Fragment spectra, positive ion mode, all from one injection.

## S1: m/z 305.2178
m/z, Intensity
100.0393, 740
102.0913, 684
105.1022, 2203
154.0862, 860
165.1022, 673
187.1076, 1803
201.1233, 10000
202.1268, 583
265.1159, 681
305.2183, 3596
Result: Ion formula probably C13H29N4O4+. May be an in-source fragment. Elutes at 2.2 min.
Annotated peaks: 100.0393: C4H6NO2+; 102.0913: C5H12NO+; 105.1022: C4H13N2O+; 154.0862: C8H12NO2+; 165.1022: C9H13N2O+; 187.1076: C8H15N2O3+; 201.1233: C9H17N2O3+; 305.2183: precursor

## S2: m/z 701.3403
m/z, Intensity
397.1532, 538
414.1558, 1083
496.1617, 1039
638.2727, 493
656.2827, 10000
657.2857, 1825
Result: Neutral losses: C2H7N to 656.2827. Elutes at 2.2 min.

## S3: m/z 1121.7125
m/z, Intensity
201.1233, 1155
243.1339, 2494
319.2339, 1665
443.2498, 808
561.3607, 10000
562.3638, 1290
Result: Composition C50H97N12O16+; not identified further. Some main peaks are unassigned, so the spectrum may be mixed. Elutes at 2.3 min.

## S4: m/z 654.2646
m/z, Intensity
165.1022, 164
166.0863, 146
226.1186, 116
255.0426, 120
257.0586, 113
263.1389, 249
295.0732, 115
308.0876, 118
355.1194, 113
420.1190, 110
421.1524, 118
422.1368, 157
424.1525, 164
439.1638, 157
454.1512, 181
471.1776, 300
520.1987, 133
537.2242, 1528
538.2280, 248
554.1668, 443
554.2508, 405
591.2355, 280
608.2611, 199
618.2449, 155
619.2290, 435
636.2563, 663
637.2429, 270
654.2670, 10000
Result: Neutral losses: H2O + NH3 to 619.2290, 2 H2O to 618.2449, CH2O2 to 608.2611. Small ions: 165.1022 C9H13N2O+. Candidate ion formulas, none certain: C33H40N3O11+ (95% of fragment height). Elutes at 2.3 min.

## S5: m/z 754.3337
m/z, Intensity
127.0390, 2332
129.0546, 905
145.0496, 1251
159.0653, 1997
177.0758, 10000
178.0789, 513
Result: Ion C29H56NO21+, likely [M+NH4]+ of C29H52O21; structure open. Likely class: Organooxygen compounds. Elutes at 2.4 min.
Annotated peaks: 127.0390: C6H7O3+; 129.0546: C6H9O3+; 145.0496: C6H9O4+; 159.0653: C7H11O4+; 177.0758: C7H13O5+
Possible structures for C29H52O21 [M+NH4]+ (probability): COC1C(CO)OC(OCC2OC(OC3C(CO)OC(C)C(O)C3O)C(O)C(O)C2OC2OC(CO)C(OC)C(O)C2OCCO)C(O)C1O, p=43%; CCOC1C(CO)OC(OC2C(COC3OC(CO)C(OC4OC(CO)C(OCC)C(O)C4O)C(O)C3O)OC(OC)C(O)C2O)C(O)C1O, p=10%; COC1OC(CO)C(OC2OC(CO)C(OC3OC(CO)C(OC4OC(CO)C(O)C(OC)C4O)C(OC)C3O)C(OC)C2O)C(OC)C1O (in silico), p=5%; none of these, p=42%

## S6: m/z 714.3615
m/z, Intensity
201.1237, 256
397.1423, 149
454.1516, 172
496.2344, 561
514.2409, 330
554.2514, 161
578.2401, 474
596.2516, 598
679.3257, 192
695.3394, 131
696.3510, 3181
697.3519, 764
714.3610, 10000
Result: Ion formula probably C33H53N7NaO7S+. Elutes at 2.6 min.
Annotated peaks: 201.1237: C9H17N2O3+; 554.2514: C25H37N7NaO4S+; 578.2401: C25H36N7O7S+; 596.2516: C28H39N5NaO6S+; 696.3510: C33H51N7NaO6S+; 714.3610: precursor

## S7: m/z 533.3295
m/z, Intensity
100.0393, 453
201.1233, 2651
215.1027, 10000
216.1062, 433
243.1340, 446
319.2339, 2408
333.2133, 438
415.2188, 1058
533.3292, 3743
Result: Ion C23H45N6O8+, likely [M+H]+ of C23H44N6O8; structure open. Likely class: Fatty Acyls. Elutes at 2.6 min.
Annotated peaks: 100.0393: C4H6NO2+; 201.1233: C9H17N2O3+; 215.1027: C9H15N2O4+; 243.1340: C11H19N2O4+; 319.2339: C14H31N4O4+; 333.2133: C14H29N4O5+; 415.2188: C18H31N4O7+; 533.3292: precursor
Possible structures for C23H44N6O8 [M+H]+ (probability): NCCCCCN(O)C(=O)CCC(=O)NCCCCCN(O)C(=O)CCC(=O)NCCCCC[N+](=O)[O-], p=30%; NCCCCCN(O)C(=O)CCC(O)=NCCCCCN(O)C(=O)CCC(O)=NCCCCN(O)C=O (in silico), p=4%; none of these, p=66%

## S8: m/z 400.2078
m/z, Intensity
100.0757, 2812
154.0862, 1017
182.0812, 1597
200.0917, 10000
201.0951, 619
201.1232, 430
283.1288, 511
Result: Ion formula probably C18H30N3O7+. Elutes at 2.6 min.
Annotated peaks: 100.0757: C5H10NO+; 154.0862: C8H12NO2+; 182.0812: C9H12NO3+; 200.0917: C9H14NO4+; 201.1232: C9H17N2O3+; 283.1288: C13H19N2O5+

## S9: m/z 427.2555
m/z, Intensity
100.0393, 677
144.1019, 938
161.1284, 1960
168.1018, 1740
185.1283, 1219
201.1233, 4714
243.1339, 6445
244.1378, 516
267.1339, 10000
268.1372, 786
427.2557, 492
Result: Ion formula probably C20H35N4O6+. Elutes at 2.6 min.
Annotated peaks: 100.0393: C4H6NO2+; 144.1019: C7H14NO2+; 161.1284: C7H17N2O2+; 168.1018: C9H14NO2+; 185.1283: C9H17N2O2+; 201.1233: C9H17N2O3+; 243.1339: C11H19N2O4+; 267.1339: C13H19N2O4+; 427.2557: precursor

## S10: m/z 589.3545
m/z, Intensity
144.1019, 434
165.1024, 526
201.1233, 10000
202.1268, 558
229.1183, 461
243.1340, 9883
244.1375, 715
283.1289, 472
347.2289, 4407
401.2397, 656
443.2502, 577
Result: Tentatively CC(=O)N(O)CCCCCNC(=O)CCC(=O)N(O)CCCCCNC(=O)CCC(=O)N(O)CCCCCNC=O or a related isomer (C26H48N6O9, [M+H]+). Likely class: Fatty Acyls. Elutes at 2.8 min.
Annotated peaks: 144.1019: C7H14NO2+; 165.1024: C9H13N2O+; 201.1233: C9H17N2O3+; 229.1183: C10H17N2O4+; 243.1340: C11H19N2O4+; 283.1289: C13H19N2O5+; 347.2289: C15H31N4O5+; 401.2397: C18H33N4O6+; 443.2502: C20H35N4O7+
Possible structures for C26H48N6O9 [M+H]+ (probability): CC(=O)N(O)CCCCCNC(=O)CCC(=O)N(O)CCCCCNC(=O)CCC(=O)N(O)CCCCCNC=O, p=15%; CC(=O)NCCCCN(O)C(=O)CCC(=O)NCCCCCN(O)C(=O)CCC(=O)NCCCCCN(O)C(C)=O (in silico), p=4%; CC(=O)N(O)CCCCCNC(=O)CCC(=O)N(O)CCCCCNC(=O)CCC(=O)NCCCCC(N)C(=O)O (in silico), p=3%; none of these, p=78%

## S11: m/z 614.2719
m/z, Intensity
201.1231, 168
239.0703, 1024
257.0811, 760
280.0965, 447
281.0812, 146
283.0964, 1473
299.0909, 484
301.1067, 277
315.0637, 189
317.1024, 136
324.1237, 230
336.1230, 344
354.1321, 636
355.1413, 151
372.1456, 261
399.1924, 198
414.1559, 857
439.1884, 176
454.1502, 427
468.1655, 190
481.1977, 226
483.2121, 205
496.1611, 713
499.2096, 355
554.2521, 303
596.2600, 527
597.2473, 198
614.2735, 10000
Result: Neutral losses: H2O to 596.2600, C2H4O2 to 554.2521. Candidate ion formulas, none certain: C31H40N3O10+ (97% of fragment height). Elutes at 2.8 min.

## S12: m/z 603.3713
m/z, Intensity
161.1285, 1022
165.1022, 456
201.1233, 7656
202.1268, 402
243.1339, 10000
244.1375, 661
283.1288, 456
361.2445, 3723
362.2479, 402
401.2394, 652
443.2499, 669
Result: [M+H]+ of C27H50N6O9; probably CC(=O)NCCCCCN(O)C(=O)CCC(=O)NCCCCCN(O)C(=O)CCC(=O)NCCCCCN(O)C(C)=O or a near isomer. Likely class: Fatty Acyls. Elutes at 2.9 min.
Annotated peaks: 161.1285: C7H17N2O2+; 165.1022: C9H13N2O+; 201.1233: C9H17N2O3+; 243.1339: C11H19N2O4+; 283.1288: C13H19N2O5+; 361.2445: C16H33N4O5+; 401.2394: C18H33N4O6+; 443.2499: C20H35N4O7+
Possible structures for C27H50N6O9 [M+H]+ (probability): CC(=O)NCCCCCN(O)C(=O)CCC(=O)NCCCCCN(O)C(=O)CCC(=O)NCCCCCN(O)C(C)=O, p=19%; none of these, p=81%

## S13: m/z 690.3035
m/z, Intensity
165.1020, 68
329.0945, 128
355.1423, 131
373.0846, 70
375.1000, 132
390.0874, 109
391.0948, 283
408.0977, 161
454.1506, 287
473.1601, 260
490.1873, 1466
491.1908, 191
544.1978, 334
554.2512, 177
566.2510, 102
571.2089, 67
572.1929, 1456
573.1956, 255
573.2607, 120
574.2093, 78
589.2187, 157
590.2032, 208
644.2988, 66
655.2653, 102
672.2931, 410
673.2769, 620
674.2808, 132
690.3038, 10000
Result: Neutral losses: NH3 to 673.2769, H2O to 672.2931. Elutes at 2.9 min.

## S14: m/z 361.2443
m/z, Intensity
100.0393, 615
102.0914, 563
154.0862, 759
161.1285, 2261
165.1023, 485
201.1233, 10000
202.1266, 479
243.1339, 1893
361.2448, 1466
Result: Tentatively CC(=O)N(O)CCCCCNC(=O)CCC(=O)N(O)CCCCCN (C16H32N4O5, [M+H]+). Likely class: Fatty Acyls. Elutes at 2.9 min.
Annotated peaks: 100.0393: C4H6NO2+; 102.0914: C5H12NO+; 154.0862: C8H12NO2+; 161.1285: C7H17N2O2+; 165.1023: C9H13N2O+; 201.1233: C9H17N2O3+; 243.1339: C11H19N2O4+; 361.2448: precursor
Possible structures for C16H32N4O5 [M+H]+ (probability): CC(=O)N(O)CCCCCNC(=O)CCC(=O)N(O)CCCCCN, p=59%; none of these, p=41%

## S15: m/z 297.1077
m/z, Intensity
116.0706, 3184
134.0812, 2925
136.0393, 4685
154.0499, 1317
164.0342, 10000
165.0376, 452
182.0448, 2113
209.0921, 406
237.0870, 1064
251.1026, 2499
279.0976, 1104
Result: Tentatively COC(=O)C(NC(=O)c1cccc(NC=O)c1O)C(C)O (C13H16N2O6, [M+H]+). Likely class: Benzene and substituted derivatives. Elutes at 2.9 min.
Annotated peaks: 116.0706: C5H10NO2+; 134.0812: C5H12NO3+; 136.0393: C7H6NO2+; 154.0499: C7H8NO3+; 164.0342: C8H6NO3+; 182.0448: C8H8NO4+; 209.0921: C10H13N2O3+; 237.0870: C11H13N2O4+; 251.1026: C12H15N2O4+; 279.0976: C13H15N2O5+
Possible structures for C13H16N2O6 [M+H]+ (probability): COC(=O)C(NC(=O)c1cccc(NC=O)c1O)C(C)O, p=69%; none of these, p=31%

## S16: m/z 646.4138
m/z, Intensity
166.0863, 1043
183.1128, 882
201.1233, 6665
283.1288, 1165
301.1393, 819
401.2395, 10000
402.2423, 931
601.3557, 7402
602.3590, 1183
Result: Ion C29H56N7O9+, likely [M+H]+ of C29H55N7O9; structure open. Elutes at 2.9 min.
Annotated peaks: 166.0863: C9H12NO2+; 183.1128: C9H15N2O2+; 201.1233: C9H17N2O3+; 283.1288: C13H19N2O5+; 301.1393: C13H21N2O6+; 401.2395: C18H33N4O6+; 601.3557: C27H49N6O9+

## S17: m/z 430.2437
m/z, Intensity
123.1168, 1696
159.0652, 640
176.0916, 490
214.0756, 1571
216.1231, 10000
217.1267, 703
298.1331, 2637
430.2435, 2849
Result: [M+H]+ of C21H35NO8, probably COC(=O)CCC(=O)OCCN1C(C)(C)CC(OC(=O)CCC(=O)OC)CC1(C)C. Elutes at 3.0 min.
Annotated peaks: 123.1168: C9H15+; 159.0652: C7H11O4+ (piece *CCOC(=O)CCC(=O)OC); 176.0916: C7H14NO4+; 216.1231: C10H18NO4+; 430.2435: precursor
Possible structures for C21H35NO8 [M+H]+ (probability): COC(=O)CCC(=O)OCCN1C(C)(C)CC(OC(=O)CCC(=O)OC)CC1(C)C, p=75%; none of these, p=25%

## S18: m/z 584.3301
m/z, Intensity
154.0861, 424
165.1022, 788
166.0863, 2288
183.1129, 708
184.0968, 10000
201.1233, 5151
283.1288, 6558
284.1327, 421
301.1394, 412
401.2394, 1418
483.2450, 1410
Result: Ion C27H46N5O9+, likely [M+H]+ of C27H45N5O9; structure open. Elutes at 3.1 min.
Annotated peaks: 154.0861: C8H12NO2+; 165.1022: C9H13N2O+; 166.0863: C9H12NO2+; 183.1129: C9H15N2O2+; 184.0968: C9H14NO3+; 201.1233: C9H17N2O3+; 283.1288: C13H19N2O5+; 301.1394: C13H21N2O6+; 401.2394: C18H33N4O6+; 483.2450: C22H35N4O8+

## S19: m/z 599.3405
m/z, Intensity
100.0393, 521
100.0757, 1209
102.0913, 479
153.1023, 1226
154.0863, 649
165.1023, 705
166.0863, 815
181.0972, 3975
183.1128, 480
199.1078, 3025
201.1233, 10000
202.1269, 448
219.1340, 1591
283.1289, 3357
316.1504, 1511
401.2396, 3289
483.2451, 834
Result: Ion C27H47N6O9+, likely [M+H]+ of C27H46N6O9; structure open. Likely class: Macrolactams. Elutes at 3.1 min.
Annotated peaks: 100.0393: C4H6NO2+; 100.0757: C5H10NO+; 102.0913: C5H12NO+; 153.1023: C8H13N2O+; 154.0863: C8H12NO2+; 165.1023: C9H13N2O+; 166.0863: C9H12NO2+; 181.0972: C9H13N2O2+; 183.1128: C9H15N2O2+; 199.1078: C9H15N2O3+; 201.1233: C9H17N2O3+; 219.1340: C9H19N2O4+; 283.1289: C13H19N2O5+; 316.1504: C13H22N3O6+; 401.2396: C18H33N4O6+; 483.2451: C22H35N4O8+
Possible structures for C27H46N6O9 [M+H]+ (probability): O=C1CCC(=O)N(O)CCCCCNC(=O)CCC(=O)N(O)CCCCCNC(=O)CCC(=O)N(O)CCCC=CN1 (in silico), p=15%; none of these, p=85%

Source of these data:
Organism: Streptomyces sp.
MS platform: Q Exactive
Study design: Culture extracts of about 100 Streptomyces strains grown on ISP-2 agar medium were profiled by untargeted LC-MS/MS to expand public MS/MS data on actinomycete natural products. The design is a survey of many strains, with no treatment comparison.
Extract: methanol
Medium: ISP-2 agar
Material: culture extract
Time: 14 days
Method: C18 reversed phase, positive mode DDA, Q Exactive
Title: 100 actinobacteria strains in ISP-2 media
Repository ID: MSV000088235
